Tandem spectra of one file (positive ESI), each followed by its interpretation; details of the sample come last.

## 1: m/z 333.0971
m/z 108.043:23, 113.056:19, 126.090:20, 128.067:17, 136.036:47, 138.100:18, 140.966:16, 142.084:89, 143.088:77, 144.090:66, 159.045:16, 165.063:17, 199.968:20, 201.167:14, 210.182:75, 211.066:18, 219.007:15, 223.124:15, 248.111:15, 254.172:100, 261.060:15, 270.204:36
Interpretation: By mass alone: 126.090 C7H12NO+, 108.043 C6H6NO+. No confident formula. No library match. Eluted at 10.8 min. Energy setting: 24.

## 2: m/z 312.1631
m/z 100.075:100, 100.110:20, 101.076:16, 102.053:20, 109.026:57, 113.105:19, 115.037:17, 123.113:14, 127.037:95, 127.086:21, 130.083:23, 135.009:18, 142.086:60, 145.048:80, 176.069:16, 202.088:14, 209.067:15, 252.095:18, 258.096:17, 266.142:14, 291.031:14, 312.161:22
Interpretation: By mass alone: 127.086 C6H11N2O+, 102.053 C4H8NO2+, 100.075 C5H10NO+. No confident formula. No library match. Eluted at 10.8 min. Energy setting: 23.

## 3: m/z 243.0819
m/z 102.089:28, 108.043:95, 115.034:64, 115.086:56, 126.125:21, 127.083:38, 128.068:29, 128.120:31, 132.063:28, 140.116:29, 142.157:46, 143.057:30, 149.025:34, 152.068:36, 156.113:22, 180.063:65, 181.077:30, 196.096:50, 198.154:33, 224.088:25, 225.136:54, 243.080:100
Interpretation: By mass alone: 108.043 C6H6NO+. No confident formula. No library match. Eluted at 10.9 min. Energy setting: 17.

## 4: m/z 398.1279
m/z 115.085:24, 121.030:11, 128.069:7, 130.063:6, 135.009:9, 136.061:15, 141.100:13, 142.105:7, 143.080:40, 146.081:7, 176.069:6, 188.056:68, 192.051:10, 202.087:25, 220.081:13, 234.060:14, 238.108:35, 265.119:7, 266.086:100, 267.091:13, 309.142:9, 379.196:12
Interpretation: Likely formula C15H19N5O8 ([M+H]+, ion C15H20N5O8+). Eluted at 11.0 min. Energy setting: 29.
Candidates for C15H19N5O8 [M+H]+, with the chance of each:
  CC(C(=O)O)C(Nc1ncnc2c1ncn2C1OC(CO)C(O)C1O)C(=O)O 0.20
  COC(=O)CC(Nc1ncnc2c1ncn2C1OC(CO)C(O)C1O)C(=O)O (in silico) 0.05
  not listed 0.75
Annotated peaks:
  266.086 C10H12N5O4+
  234.060 C9H8N5O3+
  220.081 C9H10N5O2+
  192.051 C9H8N2O3+•
  176.069 C10H10NO2+
  143.080 C6H11N2O2+
  136.061 C5H6N5+
  128.069 C6H10NO2+
  115.085 C5H11N2O+

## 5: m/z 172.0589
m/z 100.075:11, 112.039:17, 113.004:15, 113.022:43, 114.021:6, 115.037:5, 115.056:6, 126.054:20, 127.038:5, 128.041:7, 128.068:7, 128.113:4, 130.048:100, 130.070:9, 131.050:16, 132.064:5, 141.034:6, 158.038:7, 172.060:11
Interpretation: Ion formula probably C7H10NO4+. Eluted at 11.0 min. Energy setting: 11.3.
Annotated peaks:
  172.060 C7H10NO4+ precursor
  130.048 C5H8NO3+ (loss of C2H2O)
  127.038 C6H7O3+ (loss of CH3NO)
  126.054 C6H8NO2+ (loss of CH2O2)
  115.037 C5H7O3+ (loss of C2H3NO)
  113.022 C5H5O3+ (loss of C2H5NO)
  112.039 C5H6NO2+ (loss of C2H4O2)
  100.075 C5H10NO+ (loss of C2O3)

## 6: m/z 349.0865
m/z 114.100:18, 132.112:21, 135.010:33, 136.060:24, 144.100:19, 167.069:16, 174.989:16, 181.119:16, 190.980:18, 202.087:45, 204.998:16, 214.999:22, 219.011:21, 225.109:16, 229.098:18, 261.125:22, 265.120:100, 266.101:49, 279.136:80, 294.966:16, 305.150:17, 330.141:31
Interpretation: By mass alone: 136.060 C5H6N5+, 132.112 C5H14N3O+. No confident formula. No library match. Eluted at 11.0 min. Energy setting: 25.

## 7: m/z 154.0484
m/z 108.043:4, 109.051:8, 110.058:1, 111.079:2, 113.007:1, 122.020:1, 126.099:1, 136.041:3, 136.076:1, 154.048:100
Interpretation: Ion formula probably C7H8NO3+. This spectrum alone may not be enough to confirm it. Eluted at 11.1 min. Energy setting: 10.
Candidates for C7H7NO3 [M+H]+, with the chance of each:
  5-Aminosalicylic acid, Nc1ccc(O)c(C(=O)O)c1 0.15
  O=C1C=CC(CO)=CC1=NO 0.05
  2-Amino-5-hydroxybenzoic acid, Nc1ccc(O)cc1C(=O)O 0.05
  not listed 0.75
Annotated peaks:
  154.048 C7H8NO3+ precursor
  109.051 C6H7NO+•
  108.043 C6H6NO+ (loss of CH2O2)

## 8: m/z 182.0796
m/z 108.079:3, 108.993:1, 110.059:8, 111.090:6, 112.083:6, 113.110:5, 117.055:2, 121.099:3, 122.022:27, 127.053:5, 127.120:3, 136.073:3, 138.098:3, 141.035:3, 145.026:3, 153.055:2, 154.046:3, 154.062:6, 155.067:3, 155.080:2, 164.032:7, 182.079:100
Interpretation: Losses from the precursor: C2H2O3 to 108.079. By mass alone: 110.059 C6H8NO+. No confident formula. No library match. Eluted at 11.1 min. Energy setting: 12.1.

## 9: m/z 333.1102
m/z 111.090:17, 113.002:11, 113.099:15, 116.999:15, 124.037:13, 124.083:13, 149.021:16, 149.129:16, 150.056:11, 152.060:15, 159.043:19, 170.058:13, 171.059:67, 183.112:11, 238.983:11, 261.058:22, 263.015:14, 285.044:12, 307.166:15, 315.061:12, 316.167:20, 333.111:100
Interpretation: Losses from the precursor: C6H10O5 to 171.059. No confident formula. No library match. Eluted at 11.2 min. Energy setting: 24.

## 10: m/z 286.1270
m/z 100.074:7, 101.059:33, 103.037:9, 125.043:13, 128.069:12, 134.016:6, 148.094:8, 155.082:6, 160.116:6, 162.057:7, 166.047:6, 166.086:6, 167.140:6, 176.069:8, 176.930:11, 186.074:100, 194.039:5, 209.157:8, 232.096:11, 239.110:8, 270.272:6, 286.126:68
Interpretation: Losses from the precursor: 3 H2O to 232.096. By mass alone: 128.069 C6H10NO2+, 101.059 C5H9O2+, 100.074 C5H10NO+. Candidate ion formulas, none certain: C13H20NO6+, score 0.45. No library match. Eluted at 11.2 min. Energy setting: 20.

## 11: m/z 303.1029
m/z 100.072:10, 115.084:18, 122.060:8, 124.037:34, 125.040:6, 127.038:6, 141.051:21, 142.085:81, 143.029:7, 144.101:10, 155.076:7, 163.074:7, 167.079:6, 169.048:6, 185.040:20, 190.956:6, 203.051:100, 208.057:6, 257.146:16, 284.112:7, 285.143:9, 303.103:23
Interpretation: Losses from the precursor: C6H10O5 to 141.051. By mass alone: 127.038 C6H7O3+. No confident formula. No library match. Eluted at 11.4 min. Energy setting: 22.

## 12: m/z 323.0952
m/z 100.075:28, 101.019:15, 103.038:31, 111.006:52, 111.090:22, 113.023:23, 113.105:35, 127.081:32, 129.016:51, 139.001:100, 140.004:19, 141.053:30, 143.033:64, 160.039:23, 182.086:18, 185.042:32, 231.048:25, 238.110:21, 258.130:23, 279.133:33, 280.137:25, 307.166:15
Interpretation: Ion formula probably C12H19O10+. Eluted at 11.4 min. Energy setting: 23.

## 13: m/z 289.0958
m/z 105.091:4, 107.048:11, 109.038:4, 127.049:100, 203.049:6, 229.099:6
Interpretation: By mass alone: 127.049 C5H7N2O2+, 107.048 C7H7O+. Candidate ion formulas, none certain: C18H13N2O2+, score 0.09. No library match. Eluted at 11.4 min. Energy setting: 21.

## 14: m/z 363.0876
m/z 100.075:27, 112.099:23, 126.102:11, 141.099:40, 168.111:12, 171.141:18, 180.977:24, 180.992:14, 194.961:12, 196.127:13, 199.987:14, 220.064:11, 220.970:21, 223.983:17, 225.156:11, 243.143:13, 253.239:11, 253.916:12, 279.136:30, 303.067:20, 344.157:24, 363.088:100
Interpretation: By mass alone: 126.102 C6H12N3+, 100.075 C5H10NO+. No confident formula. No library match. Eluted at 11.5 min. Energy setting: 27.

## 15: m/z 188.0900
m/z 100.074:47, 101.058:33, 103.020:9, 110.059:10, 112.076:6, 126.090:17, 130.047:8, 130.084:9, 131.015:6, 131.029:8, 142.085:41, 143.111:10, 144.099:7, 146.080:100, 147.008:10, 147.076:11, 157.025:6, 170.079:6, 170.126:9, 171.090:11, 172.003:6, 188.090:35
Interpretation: Likely formula C8H13NO4 ([M+H]+, ion C8H14NO4+). Eluted at 11.5 min. Energy setting: 13.
Annotated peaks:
  188.090 C8H14NO4+ precursor
  170.079 C8H12NO3+ (loss of H2O)
  146.080 C6H12NO3+ (loss of C2H2O)
  142.085 C7H12NO2+ (loss of CH2O2)
  130.084 C6H12NO2+ (loss of C2H2O2)
  126.090 C7H12NO+ (loss of CH2O3)
  110.059 C6H8NO+ (loss of C2H6O3)
  101.058 C5H9O2+ (loss of C3H5NO2)
  100.074 C5H10NO+ (loss of C3H4O3)

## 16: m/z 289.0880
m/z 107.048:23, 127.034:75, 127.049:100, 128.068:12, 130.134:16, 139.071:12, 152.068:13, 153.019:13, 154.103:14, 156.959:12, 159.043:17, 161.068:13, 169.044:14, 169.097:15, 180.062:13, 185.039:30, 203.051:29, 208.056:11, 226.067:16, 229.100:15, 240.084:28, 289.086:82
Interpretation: By mass alone: 127.049 C5H7N2O2+, 107.048 C7H7O+. No confident formula. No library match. Eluted at 11.5 min. Energy setting: 21.

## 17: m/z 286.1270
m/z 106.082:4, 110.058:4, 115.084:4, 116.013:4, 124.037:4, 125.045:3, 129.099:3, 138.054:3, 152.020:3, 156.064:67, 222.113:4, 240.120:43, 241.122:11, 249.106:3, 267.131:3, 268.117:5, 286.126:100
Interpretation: Losses from the precursor: CH2O2 to 240.120. Candidate ion formulas, none certain: C13H20NO6+, score 0.94. The first would be C13H19NO6 as [M+H]+. If C13H20NO6+: fragment formulas: 240.120 C12H18NO4+, 156.064 C7H10NO3+, 138.054 C7H8NO2+, 124.037 C6H6NO2+, 110.058 C6H8NO+. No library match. Eluted at 11.7 min. Energy setting: 20.

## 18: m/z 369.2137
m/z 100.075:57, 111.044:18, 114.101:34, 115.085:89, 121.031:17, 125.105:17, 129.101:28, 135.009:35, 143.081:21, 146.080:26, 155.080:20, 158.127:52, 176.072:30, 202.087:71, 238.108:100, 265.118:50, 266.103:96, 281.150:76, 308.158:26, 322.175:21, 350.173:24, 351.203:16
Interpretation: Losses from the precursor: H2O to 351.203. Candidate ion formulas, none certain: C22H29N2O3+, score 0.52. The first would be C22H28N2O3 as [M+H]+. If C22H29N2O3+: assigned ions: 351.203 C22H27N2O2+, 281.150 C19H21O2+, 155.080 C7H11N2O2+, 146.080 C6H12NO3+, 143.081 C6H11N2O2+, 129.101 C6H13N2O+, 115.085 C5H11N2O+, 100.075 C5H10NO+. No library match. Eluted at 11.7 min. Energy setting: 27.

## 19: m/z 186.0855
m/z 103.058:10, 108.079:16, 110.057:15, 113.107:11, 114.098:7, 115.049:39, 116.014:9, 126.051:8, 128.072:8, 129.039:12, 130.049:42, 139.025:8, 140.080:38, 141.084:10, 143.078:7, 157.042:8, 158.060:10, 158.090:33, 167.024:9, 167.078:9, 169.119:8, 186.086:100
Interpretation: Losses from the precursor: CO to 158.090, CH2O2 to 140.080. By mass alone: 140.080 C6H10N3O+, 115.049 C4H7N2O2+, 108.079 C7H10N+. No confident formula. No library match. Eluted at 11.9 min. Energy setting: 12.

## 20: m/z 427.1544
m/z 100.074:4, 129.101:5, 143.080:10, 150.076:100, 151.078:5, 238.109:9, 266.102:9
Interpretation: Ion formula probably C16H23N6O8+. Eluted at 11.9 min. Energy setting: 32.
Candidates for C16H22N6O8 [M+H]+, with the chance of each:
  CC(O)C(NC(=O)N(C)c1ncnc2c1ncn2C1OC(CO)C(O)C1O)C(=O)O 0.38
  not listed 0.62
Annotated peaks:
  150.076 C6H8N5+
  143.080 C6H11N2O2+
  129.101 C6H13N2O+
  100.074 C5H10NO+

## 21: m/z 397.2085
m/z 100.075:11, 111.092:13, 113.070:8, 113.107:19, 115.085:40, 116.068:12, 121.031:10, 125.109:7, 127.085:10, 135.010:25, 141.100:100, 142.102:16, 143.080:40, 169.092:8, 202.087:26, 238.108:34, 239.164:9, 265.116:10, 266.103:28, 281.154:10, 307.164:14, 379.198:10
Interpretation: Losses from the precursor: H2O to 379.198. By mass alone: 143.080 C6H11N2O2+, 141.100 C7H13N2O+, 127.085 C6H11N2O+, 115.085 C5H11N2O+, 113.107 C6H13N2+, 113.070 C5H9N2O+, 100.075 C5H10NO+. Candidate ion formulas, none certain: C23H29N2O4+, score 0.24. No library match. Eluted at 12.0 min. Energy setting: 29.

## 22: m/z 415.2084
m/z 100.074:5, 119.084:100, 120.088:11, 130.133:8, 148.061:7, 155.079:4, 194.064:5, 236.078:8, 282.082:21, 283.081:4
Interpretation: Ion formula probably C24H31O6+. Eluted at 12.0 min. Energy setting: 31.
Annotated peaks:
  119.084 C9H11+

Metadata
Organism: Homo sapiens
MS platform: Agilent 6550 QTOF
Clinical group: unexplained infertility
Method: HILIC positive mode
Material: follicular fluid
Sample: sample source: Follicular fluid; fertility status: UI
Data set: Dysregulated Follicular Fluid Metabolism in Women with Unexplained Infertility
